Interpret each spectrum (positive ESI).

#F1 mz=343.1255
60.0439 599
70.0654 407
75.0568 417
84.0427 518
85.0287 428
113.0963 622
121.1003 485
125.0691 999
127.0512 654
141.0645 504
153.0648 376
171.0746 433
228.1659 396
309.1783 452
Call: Small ions: 113.0963 C7H13O+, 85.0287 C4H5O2+, 70.0654 C4H8N+, 60.0439 C2H6NO+. Often a marker: 70.0654 (proline immonium); isomers are possible.

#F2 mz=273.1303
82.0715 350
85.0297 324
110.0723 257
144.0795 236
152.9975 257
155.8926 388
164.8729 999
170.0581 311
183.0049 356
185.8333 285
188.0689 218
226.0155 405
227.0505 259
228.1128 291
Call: Unassigned.

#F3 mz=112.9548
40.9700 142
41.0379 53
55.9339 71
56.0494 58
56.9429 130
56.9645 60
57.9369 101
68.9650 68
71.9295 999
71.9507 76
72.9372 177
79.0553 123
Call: Reads as inorganic or metal-containing ion.

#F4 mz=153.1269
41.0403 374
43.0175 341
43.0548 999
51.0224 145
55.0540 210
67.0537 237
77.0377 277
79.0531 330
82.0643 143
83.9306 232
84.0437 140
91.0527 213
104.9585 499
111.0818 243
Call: Tentative composition C10H17O+.

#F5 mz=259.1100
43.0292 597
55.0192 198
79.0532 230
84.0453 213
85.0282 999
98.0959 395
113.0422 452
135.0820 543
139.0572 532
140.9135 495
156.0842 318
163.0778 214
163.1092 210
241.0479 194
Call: Small ions: 98.0959 C6H12N+, 85.0282 C4H5O2+.

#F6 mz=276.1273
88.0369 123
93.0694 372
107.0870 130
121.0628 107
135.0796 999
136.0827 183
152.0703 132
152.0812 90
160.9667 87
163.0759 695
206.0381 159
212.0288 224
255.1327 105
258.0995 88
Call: Small ions: 93.0694 C7H9+.

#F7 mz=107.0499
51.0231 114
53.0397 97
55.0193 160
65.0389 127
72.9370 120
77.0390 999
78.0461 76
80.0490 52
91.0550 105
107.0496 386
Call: Neutral losses: CH2O to 77.0390, C2H2O to 65.0389. Small ions: 65.0389 C5H5+, 51.0231 C4H3+.

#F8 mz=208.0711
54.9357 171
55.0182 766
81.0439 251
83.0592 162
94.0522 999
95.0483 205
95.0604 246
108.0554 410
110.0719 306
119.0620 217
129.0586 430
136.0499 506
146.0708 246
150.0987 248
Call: Small ions: 146.0708 C8H8N3+, 136.0499 C6H6N3O+, 108.0554 C5H6N3+, 95.0604 C5H7N2+, 55.0182 C3H3O+. Formula candidates: C9H10N3O3+, score 0.10.

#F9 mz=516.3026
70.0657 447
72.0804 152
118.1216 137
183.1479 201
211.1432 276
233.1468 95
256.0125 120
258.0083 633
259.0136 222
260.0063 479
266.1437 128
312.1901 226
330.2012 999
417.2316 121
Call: Tentative composition C23H42N5O8+.
Peak formulas, by exact mass: m/z 330.2012 C15H28N3O5+; m/z 211.1432 C11H19N2O2+; m/z 118.1216 C6H16NO+; m/z 72.0804 C4H10N+; m/z 70.0657 C4H8N+

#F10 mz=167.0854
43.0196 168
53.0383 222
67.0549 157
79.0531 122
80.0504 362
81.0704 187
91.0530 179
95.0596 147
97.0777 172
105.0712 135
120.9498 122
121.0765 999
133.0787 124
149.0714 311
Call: Unknown.

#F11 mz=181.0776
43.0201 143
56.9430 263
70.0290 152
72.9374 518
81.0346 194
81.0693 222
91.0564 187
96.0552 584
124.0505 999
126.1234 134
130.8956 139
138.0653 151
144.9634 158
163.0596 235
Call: Small ions: 81.0693 C6H9+.

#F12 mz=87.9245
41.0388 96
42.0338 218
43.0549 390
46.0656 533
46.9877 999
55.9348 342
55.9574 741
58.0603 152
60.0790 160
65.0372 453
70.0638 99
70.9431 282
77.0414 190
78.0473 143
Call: No annotation.

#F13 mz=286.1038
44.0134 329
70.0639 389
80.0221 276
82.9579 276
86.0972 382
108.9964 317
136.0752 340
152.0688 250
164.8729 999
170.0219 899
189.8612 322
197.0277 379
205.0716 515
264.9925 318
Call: Small ions: 136.0752 C8H10NO+. Often a marker: 136.0752 (tyrosine immonium); isomers are possible.

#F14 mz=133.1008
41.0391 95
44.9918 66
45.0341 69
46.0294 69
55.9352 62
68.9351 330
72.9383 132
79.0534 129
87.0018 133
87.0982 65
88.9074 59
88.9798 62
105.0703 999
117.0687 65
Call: Tentative composition C10H13+.
Peak formulas, by exact mass: m/z 105.0703 C8H9+ (C2H4 lost); m/z 79.0534 C6H7+ (C4H6 lost); m/z 41.0391 C3H5+ (C7H8 lost)

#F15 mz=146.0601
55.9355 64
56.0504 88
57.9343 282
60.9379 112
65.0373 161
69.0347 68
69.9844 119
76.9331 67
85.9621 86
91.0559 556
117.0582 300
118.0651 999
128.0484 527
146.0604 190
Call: Ion formula C9H8NO+; adduct and structure open. A better scan would help confirm this.

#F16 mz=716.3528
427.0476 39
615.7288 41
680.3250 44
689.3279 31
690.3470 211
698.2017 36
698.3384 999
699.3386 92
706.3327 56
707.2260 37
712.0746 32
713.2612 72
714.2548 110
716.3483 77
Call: Formula candidates: C42H52FNO6P+, score 0.21.

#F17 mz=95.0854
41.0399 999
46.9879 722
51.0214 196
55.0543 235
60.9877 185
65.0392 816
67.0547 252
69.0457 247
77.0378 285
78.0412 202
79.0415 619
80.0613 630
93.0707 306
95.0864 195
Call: Tentative composition C7H11+. This spectrum alone may not be enough to confirm it.

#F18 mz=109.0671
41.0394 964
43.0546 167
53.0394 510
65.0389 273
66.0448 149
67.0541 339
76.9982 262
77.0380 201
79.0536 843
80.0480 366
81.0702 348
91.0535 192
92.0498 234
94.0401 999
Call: Small ions: 65.0389 C5H5+, 43.0546 C3H7+.

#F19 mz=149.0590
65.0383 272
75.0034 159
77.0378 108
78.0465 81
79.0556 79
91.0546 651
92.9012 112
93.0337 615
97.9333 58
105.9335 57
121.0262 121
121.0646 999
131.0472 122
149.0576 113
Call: Neutral losses: H2O to 131.0472, CO to 121.0646. Small ions: 121.0646 C8H9O+, 93.0337 C6H5O+, 65.0383 C5H5+.

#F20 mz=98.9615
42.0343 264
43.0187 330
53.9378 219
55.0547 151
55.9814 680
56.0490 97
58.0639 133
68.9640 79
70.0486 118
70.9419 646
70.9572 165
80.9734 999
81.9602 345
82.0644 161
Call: Reads as inorganic or metal-containing ion.

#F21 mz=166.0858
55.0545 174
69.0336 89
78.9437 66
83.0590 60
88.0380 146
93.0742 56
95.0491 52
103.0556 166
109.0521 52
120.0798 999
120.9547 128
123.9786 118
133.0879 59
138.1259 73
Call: Likely formula C9H11NO2 ([M+H]+, ion C9H12NO2+).
Chance of each structure: Cinnamic acid, O=C(O)C=Cc1ccccc1 as [M+NH4]+ (0.07); Phenylalanine, NC(Cc1ccccc1)C(=O)O as [M+H]+ (0.06); not listed (0.87)
Peak formulas, by exact mass: m/z 120.0798 C8H10N+ (CH2O2 lost); m/z 95.0491 C6H7O+ (C3H5NO lost); m/z 69.0336 C4H5O+ (C5H7NO lost); m/z 55.0545 C4H7+

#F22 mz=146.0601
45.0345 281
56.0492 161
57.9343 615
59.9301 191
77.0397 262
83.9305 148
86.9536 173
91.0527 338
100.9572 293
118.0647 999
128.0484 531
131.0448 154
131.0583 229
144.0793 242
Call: Ion formula C9H8NO+; adduct and structure open. Much of the strong signal is not assigned to this ion.

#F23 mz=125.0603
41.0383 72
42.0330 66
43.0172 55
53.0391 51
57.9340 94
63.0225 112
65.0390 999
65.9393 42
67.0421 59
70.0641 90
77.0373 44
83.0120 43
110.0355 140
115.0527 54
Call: Likely formula C7H8O2 ([M+H]+, ion C7H9O2+).
Chance of each structure for C7H8O2 [M+H]+: 4-Methoxyphenol, COc1ccc(O)cc1 (0.11); methyl 3-methylidenecyclobutene-1-carboxylate, C=C1C=C(C(=O)OC)C1 (0.05); not listed (0.84)
Peak formulas, by exact mass: m/z 110.0355 C6H6O2+•; m/z 83.0120 C4H3O2+ (C3H6 lost); m/z 65.0390 C5H5+ (C2H4O2 lost); m/z 63.0225 C5H3+ (C2H6O2 lost); m/z 53.0391 C4H5+ (C3H4O2 lost); m/z 43.0172 C2H3O+ (C5H6O lost); m/z 41.0383 C3H5+ (C4H4O2 lost)

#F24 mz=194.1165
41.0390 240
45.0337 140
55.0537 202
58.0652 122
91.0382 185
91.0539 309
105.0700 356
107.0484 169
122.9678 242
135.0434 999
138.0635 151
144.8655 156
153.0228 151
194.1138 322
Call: Neutral losses: C3H9N to 135.0434. Small ions: 105.0700 C8H9+, 91.0539 C7H7+, 58.0652 C3H8N+, 55.0537 C4H7+, 45.0337 C2H5O+, 41.0390 C3H5+. Often a marker: 91.0539 (benzyl or tropylium); isomers are possible.

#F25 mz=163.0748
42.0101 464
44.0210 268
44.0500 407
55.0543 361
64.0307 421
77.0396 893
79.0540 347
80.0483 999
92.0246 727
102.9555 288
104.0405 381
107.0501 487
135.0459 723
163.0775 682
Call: Small ions: 92.0246 C4H2N3+, 79.0540 C6H7+, 55.0543 C4H7+.

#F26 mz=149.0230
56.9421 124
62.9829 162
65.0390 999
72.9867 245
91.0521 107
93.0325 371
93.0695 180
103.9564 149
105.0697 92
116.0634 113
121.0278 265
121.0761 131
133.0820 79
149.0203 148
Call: Tentative composition C8H5O3+.
Peak formulas, by exact mass: m/z 121.0278 C7H5O2+ (CO lost); m/z 93.0325 C6H5O+ (C2O2 lost); m/z 65.0390 C5H5+ (C3O3 lost)

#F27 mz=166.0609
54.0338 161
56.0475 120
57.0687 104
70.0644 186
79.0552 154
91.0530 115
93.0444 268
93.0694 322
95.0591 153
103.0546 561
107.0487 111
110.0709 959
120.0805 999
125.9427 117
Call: Ion formula C7H8N3O2+; adduct and structure open. A better scan would help confirm this.

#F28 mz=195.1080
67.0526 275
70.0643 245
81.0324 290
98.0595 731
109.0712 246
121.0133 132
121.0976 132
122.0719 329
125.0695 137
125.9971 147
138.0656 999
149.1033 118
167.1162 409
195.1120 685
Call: Possibly a dimer of the ion at 98.0595. Neutral losses: CH2O2 to 149.1033. Small ions: 98.0595 C5H8NO+.

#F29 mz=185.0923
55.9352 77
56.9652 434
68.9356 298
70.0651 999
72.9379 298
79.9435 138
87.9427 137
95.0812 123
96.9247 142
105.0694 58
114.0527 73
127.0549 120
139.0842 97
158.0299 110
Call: Tentative composition C8H13N2O3+. A better scan would help confirm this. Much of the strong signal is not assigned to this ion.

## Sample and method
Source: Homo sapiens
MS platform: 6545 Q-TOF LC/MS
Study: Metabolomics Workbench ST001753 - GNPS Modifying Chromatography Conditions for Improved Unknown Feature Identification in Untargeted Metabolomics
